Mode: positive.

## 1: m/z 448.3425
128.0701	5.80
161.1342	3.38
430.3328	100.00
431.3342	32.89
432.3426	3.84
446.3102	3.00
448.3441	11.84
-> Ion formula C27H46NO4+; adduct and structure open. A better scan would help confirm this. RT = 3.9 min

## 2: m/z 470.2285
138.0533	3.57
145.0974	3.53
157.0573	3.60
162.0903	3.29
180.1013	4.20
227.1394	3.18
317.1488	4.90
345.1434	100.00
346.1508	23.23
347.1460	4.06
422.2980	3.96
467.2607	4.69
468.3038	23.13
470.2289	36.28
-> Formula candidates: C25H32N3O6+ 0.22. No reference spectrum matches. RT = 3.9 min

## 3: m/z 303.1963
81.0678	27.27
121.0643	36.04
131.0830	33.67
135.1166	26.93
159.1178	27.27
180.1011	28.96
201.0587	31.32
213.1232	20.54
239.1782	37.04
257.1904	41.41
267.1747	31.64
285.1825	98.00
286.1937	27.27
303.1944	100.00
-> Best ion formula, uncertain: C19H27O3+. RT = 4.0 min

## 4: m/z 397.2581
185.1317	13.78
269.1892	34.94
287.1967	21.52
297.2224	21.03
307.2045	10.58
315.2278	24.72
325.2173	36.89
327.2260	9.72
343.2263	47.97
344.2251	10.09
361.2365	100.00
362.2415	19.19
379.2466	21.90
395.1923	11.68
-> C22H37O6+; most likely C22H36O6 as [M+H]+. No structure assigned. Confidence 0.78. RT = 4.1 min.
Annotated peaks: m/z 185.1317 C14H17+; m/z 269.1892 C19H25O+ (C3H12O5 lost); m/z 307.2045 C22H27O+ (H10O5 lost); m/z 343.2263 C22H31O3+ (3 H2O lost); m/z 361.2365 C22H33O4+ (2 H2O lost); m/z 379.2466 C22H35O5+ (H2O lost)

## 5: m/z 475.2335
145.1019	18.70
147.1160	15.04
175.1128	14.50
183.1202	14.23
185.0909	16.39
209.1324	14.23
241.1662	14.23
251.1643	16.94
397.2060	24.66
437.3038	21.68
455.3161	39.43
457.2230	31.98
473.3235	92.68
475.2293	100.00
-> Best ion formula, uncertain: C26H35O8+. A better scan would help confirm this. Much of the strong signal is not assigned to this ion. RT = 4.0 min

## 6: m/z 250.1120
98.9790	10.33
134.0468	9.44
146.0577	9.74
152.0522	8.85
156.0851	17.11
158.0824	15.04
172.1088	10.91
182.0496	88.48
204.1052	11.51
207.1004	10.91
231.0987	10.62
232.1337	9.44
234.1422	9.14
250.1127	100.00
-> Ion formula C11H16N5S+; adduct and structure open. A better scan would help confirm this. RT = 4.1 min

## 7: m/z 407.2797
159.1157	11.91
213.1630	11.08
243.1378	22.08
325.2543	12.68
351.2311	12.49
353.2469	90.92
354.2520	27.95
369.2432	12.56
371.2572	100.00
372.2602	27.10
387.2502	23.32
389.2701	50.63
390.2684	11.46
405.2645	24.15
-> Ion formula C24H39O5+; adduct and structure open. A better scan would help confirm this. RT = 4.0 min

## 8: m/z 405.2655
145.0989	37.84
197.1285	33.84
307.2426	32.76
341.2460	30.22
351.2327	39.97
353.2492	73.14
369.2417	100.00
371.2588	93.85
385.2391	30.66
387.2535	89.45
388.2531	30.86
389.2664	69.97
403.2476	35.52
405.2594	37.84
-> Best ion formula, uncertain: C24H37O5+. RT = 4.0 min

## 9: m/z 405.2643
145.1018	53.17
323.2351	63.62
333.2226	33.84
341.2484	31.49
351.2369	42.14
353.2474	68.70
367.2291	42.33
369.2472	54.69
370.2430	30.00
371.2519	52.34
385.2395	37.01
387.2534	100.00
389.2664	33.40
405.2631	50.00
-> Ion formula C24H37O5+; adduct and structure open. RT = 4.1 min

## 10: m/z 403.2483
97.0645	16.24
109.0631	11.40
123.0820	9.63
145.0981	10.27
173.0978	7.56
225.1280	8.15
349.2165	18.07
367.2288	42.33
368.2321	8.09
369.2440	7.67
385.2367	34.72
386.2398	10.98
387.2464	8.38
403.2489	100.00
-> Ion formula C24H35O5+; adduct and structure open. A better scan would help confirm this. RT = 4.0 min

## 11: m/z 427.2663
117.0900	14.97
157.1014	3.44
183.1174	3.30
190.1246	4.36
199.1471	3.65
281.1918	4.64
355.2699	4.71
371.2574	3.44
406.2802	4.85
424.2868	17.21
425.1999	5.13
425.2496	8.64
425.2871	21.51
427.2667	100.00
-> Low-mass fragments fit 157.1014 C12H13+. No confident formula. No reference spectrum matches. RT = 4.2 min

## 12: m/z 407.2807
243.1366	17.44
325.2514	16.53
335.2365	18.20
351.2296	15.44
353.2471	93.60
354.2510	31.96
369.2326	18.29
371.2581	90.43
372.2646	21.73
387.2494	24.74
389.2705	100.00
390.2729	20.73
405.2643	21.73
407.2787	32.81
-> Tentatively 3-alpha-7-beta-12-keto, CC(CCC(=O)O)C1CCC2C3C(O)CC4CC(O)CCC4(C)C3CC(=O)C12C (C24H38O5, [M+H]+). RT = 4.1 min

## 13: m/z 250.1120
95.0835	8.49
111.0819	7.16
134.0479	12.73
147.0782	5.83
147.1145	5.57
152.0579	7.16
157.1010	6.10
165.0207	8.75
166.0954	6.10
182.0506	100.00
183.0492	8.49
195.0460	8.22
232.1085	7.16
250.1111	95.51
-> Best ion formula, uncertain: C11H16N5S+. A better scan would help confirm this. RT = 4.1 min

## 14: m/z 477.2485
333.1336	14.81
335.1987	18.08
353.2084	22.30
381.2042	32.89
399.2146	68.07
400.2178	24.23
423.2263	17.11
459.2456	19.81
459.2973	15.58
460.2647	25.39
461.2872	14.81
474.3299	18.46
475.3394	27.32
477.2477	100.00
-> Best ion formula, uncertain: C26H37O8+. RT = 3.9 min

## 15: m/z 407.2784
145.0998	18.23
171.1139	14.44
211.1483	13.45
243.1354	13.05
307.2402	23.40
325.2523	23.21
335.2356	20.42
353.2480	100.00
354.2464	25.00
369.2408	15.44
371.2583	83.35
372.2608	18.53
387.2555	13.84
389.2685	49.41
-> Tentatively 3-alpha-7-beta-12-keto, CC(CCC(=O)O)C1CCC2C3C(O)CC4CC(O)CCC4(C)C3CC(=O)C12C (C24H38O5, [M+H]+). Class: Steroids and steroid derivatives. Confidence 0.55. RT = 4.0 min.
Candidates for C24H38O5 [M+H]+, with the chance of each: 3-alpha-7-beta-12-keto, CC(CCC(=O)O)C1CCC2C3C(O)CC4CC(O)CCC4(C)C3CC(=O)C12C: 0.55; 3alpha,12beta-Dihydroxy-11-oxo-5beta-cholan-24-oic Acid, CC(CCC(=O)O)C1CCC2C3CCC4CC(O)CCC4(C)C3C(=O)C(O)C12C: 0.05; CC(CCC(=O)O)C1CC(=O)C2C3CCC4CC(O)CCC4(C)C3CC(O)C12C: 0.04; not listed: 0.36
Annotated peaks: m/z 211.1483 C16H19+ (C8H20O5 lost); m/z 307.2402 C23H31+ (CH8O5 lost); m/z 325.2523 C23H33O+ (CH6O4 lost); m/z 335.2356 C24H31O+ (H8O4 lost); m/z 353.2480 C24H33O2+ (3 H2O lost); m/z 371.2583 C24H35O3+ (2 H2O lost); m/z 389.2685 C24H37O4+ (H2O lost)

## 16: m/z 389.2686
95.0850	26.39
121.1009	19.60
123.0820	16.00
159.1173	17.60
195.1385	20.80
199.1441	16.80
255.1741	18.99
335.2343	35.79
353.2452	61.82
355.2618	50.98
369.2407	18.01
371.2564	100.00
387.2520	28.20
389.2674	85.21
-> C24H37O4+; most likely C24H36O4 as [M+H]+. No structure assigned. RT = 4.1 min

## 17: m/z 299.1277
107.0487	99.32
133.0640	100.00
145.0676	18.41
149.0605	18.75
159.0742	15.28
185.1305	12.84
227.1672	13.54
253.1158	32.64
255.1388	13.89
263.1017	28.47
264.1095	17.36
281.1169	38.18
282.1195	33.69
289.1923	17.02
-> [M+H]+ of C18H18O4; a weak lead is Enterolactone, O=C1OCC(Cc2cccc(O)c2)C1Cc1cccc(O)c1 or something close to it. RT = 4.1 min

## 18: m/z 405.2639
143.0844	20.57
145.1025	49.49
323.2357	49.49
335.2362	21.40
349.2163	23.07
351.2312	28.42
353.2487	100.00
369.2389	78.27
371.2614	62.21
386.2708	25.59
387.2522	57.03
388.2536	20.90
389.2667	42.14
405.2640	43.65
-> Ion formula C24H37O5+; adduct and structure open. A better scan would help confirm this. RT = 4.1 min

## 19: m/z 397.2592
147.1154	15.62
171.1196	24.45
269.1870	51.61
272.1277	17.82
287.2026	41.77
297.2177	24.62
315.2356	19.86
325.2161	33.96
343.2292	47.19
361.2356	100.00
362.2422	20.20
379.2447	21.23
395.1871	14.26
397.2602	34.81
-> Best ion formula, uncertain: C22H37O6+. RT = 4.0 min

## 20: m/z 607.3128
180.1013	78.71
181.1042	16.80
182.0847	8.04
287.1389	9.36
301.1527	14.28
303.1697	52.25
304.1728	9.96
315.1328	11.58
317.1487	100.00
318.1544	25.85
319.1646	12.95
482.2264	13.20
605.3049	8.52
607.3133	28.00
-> C33H43N4O7+; most likely C33H42N4O7 as [M+H]+. No structure assigned. Class: Tetrapyrroles and derivatives. Confidence 0.81. RT = 3.9 min.
Annotated peaks: m/z 180.1013 C10H14NO2+; m/z 287.1389 C16H19N2O3+; m/z 301.1527 C17H21N2O3+; m/z 303.1697 C17H23N2O3+; m/z 315.1328 C17H19N2O4+; m/z 317.1487 C17H21N2O4+; m/z 319.1646 C17H23N2O4+; m/z 482.2264 C26H32N3O6+ (C7H11NO lost); m/z 607.3133 C33H43N4O7+ (precursor)

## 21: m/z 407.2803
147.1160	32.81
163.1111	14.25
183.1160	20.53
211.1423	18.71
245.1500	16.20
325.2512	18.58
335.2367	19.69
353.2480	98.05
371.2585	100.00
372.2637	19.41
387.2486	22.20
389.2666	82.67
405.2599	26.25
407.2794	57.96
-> [M+H]+ of C24H38O5; a weak lead is 3-Dehydrocholic acid, CC(CCC(=O)O)C1CCC2C3C(O)CC4CC(=O)CCC4(C)C3CC(O)C12C or something close to it. Class: Steroids and steroid derivatives. Confidence 0.50. RT = 3.9 min.
Candidates for C24H38O5 [M+H]+, with the chance of each: 3-Dehydrocholic acid, CC(CCC(=O)O)C1CCC2C3C(O)CC4CC(=O)CCC4(C)C3CC(O)C12C: 0.23; not listed: 0.77
Annotated peaks: m/z 147.1160 C11H15+; m/z 163.1111 C11H15O+; m/z 183.1160 C14H15+; m/z 325.2512 C23H33O+ (CH6O4 lost); m/z 335.2367 C24H31O+ (H8O4 lost); m/z 353.2480 C24H33O2+ (3 H2O lost); m/z 371.2585 C24H35O3+ (2 H2O lost); m/z 389.2666 C24H37O4+ (H2O lost); m/z 407.2794 C24H39O5+ (precursor)

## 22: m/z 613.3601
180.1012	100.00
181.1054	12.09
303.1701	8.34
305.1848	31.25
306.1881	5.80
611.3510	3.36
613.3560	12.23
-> Best ion formula, uncertain: C33H49N4O7+. Class: Tetrapyrroles and derivatives. Confidence 0.70. RT = 4.1 min.
Annotated peaks: m/z 180.1012 C10H14NO2+; m/z 303.1701 C17H23N2O3+; m/z 305.1848 C17H25N2O3+; m/z 613.3560 C33H49N4O7+ (precursor)

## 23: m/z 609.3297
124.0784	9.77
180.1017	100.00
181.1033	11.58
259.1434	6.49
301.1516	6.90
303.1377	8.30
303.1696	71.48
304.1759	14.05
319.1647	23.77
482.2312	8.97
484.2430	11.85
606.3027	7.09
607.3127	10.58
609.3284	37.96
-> C33H45N4O7+; most likely C33H44N4O7 as [M+H]+. No structure assigned. Class: Tetrapyrroles and derivatives. Confidence 0.81. RT = 4.0 min.
Candidates for C33H44N4O7 [M+H]+, with the chance of each: CCC1=C(C)C(Cc2[nH]c(Cc3[nH]c(CC4NC(=O)C(C)=C4CCO)c(C)c3CCC(=O)O)c(CCC(=O)O)c2C)NC1=O: 0.30; CC=C1C(=O)NC(Cc2[nH]c(Cc3[nH]c(=CC4NC(=O)C(C)C4CC)c(=CO)c3CCC(=O)O)c(CCC(=O)O)c2C)C1C: 0.04; CCC1C(=O)NC(Cc2[nH]c(Cc3[nH]c(C=C4NC(=O)C(C)C4CC)c(C)c3CCC(=O)O)c(CCC(=O)O)c2C)C1=CO: 0.04; not listed: 0.62
Annotated peaks: m/z 180.1017 C10H14NO2+; m/z 259.1434 C15H19N2O2+; m/z 303.1377 C21H19O2+; m/z 303.1696 C17H23N2O3+; m/z 319.1647 C17H23N2O4+; m/z 482.2312 C31H32NO4+ (C2H13N3O3 lost); m/z 484.2430 C26H34N3O6+ (C7H11NO lost); m/z 609.3284 C33H45N4O7+ (precursor)

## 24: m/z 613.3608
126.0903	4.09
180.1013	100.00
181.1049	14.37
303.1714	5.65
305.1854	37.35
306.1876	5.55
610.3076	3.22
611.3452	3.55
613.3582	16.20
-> Best ion formula, uncertain: C33H49N4O7+. Class: Tetrapyrroles and derivatives. Confidence 0.70. RT = 4.2 min.
Annotated peaks: m/z 126.0903 C7H12NO+; m/z 180.1013 C10H14NO2+; m/z 305.1854 C17H25N2O3+; m/z 613.3582 C33H49N4O7+ (precursor)

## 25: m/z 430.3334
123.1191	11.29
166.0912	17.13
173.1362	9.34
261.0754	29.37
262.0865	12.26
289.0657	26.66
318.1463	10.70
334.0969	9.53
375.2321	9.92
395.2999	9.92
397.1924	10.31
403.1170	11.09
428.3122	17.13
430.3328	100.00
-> Best ion formula, uncertain: C27H44NO3+. A better scan would help confirm this. RT = 3.9 min

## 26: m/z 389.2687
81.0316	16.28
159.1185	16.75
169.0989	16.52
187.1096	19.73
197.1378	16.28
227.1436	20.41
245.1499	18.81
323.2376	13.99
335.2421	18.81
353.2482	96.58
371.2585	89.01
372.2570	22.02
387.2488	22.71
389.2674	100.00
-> C24H37O4+; most likely C24H36O4 as [M+H]+. No structure assigned. RT = 4.1 min

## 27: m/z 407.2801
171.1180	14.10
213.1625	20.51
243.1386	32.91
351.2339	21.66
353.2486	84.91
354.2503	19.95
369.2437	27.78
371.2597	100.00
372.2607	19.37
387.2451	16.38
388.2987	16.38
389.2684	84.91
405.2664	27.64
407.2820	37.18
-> Ion formula C24H39O5+; adduct and structure open. A better scan would help confirm this. RT = 4.1 min

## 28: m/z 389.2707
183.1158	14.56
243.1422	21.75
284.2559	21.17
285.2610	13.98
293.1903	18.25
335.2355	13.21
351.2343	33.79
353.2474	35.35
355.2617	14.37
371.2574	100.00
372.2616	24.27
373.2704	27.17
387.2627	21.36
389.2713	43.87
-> No confident formula. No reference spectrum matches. RT = 4.0 min

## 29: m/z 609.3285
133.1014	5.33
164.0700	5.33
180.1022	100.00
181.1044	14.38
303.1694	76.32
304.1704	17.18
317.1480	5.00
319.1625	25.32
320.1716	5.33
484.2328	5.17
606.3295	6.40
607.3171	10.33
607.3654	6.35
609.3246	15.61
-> C33H45N4O7+; most likely C33H44N4O7 as [M+H]+. No structure assigned. Class: Tetrapyrroles and derivatives. Confidence 0.82. RT = 4.0 min.
Candidates for C33H44N4O7 [M+H]+, with the chance of each: CCC1=C(C)C(Cc2[nH]c(Cc3[nH]c(CC4NC(=O)C(C)=C4CCO)c(C)c3CCC(=O)O)c(CCC(=O)O)c2C)NC1=O: 0.30; CC=C1C(=O)NC(Cc2[nH]c(Cc3[nH]c(=CC4NC(=O)C(C)C4CC)c(=CO)c3CCC(=O)O)c(CCC(=O)O)c2C)C1C: 0.04; CCC1C(=O)NC(Cc2[nH]c(Cc3[nH]c(C=C4NC(=O)C(C)C4CC)c(C)c3CCC(=O)O)c(CCC(=O)O)c2C)C1=CO: 0.04; not listed: 0.62
Annotated peaks: m/z 133.1014 C10H13+; m/z 164.0700 C9H10NO2+; m/z 180.1022 C10H14NO2+; m/z 303.1694 C17H23N2O3+; m/z 317.1480 C17H21N2O4+; m/z 484.2328 C27H34NO7+ (C6H11N3 lost); m/z 609.3246 C33H45N4O7+ (precursor)

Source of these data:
Sample origin: Homo sapiens
Instrument: maXis impact HD
Extract: 90% ethanol-water
Method: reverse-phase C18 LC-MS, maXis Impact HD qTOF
Material: stool (fecal swab)
Data set: American Gut Phase 1 - Metabolomics
